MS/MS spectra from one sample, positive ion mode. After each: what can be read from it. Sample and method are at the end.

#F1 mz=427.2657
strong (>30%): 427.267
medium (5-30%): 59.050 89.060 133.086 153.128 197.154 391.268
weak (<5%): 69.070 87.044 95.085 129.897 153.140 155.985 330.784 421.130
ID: Tentatively the lipid MG 18:1;O3 (C21H40O7, [M+Na]+). Another ion of the same compound would help confirm this. (p = 0.59). Retention time: 252 s.
Assigned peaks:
- 427.267 = C21H40NaO7+ (precursor)
- 391.268 = C20H39O7+ (CHNa lost)
- 197.154 = C12H21O2+
- 153.128 = C10H17O+
- 133.086 = C6H13O3+
- 95.085 = C7H11+
- 89.060 = C4H9O2+
- 87.044 = C4H7O2+
- 69.070 = C5H9+
- 59.050 = C3H7O+

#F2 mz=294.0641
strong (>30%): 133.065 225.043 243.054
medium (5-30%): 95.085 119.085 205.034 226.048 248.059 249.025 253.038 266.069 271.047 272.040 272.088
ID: Small ions: 119.085 C9H11+, 95.085 C7H11+. Retention time: 248 s.

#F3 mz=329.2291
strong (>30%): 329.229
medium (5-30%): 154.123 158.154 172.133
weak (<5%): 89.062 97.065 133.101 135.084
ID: Composition C16H34NaO5+; not identified further. Another ion of the same compound would help confirm this. Retention time: 250 s.

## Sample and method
Organism: Homo sapiens
MS platform: Q Exactive
Preparation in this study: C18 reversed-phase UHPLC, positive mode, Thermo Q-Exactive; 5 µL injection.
Run details: time: 12:00; method: C18 reversed-phase, positive mode, Q Exactive
Data set: SEED - - part 1 Jan 2018
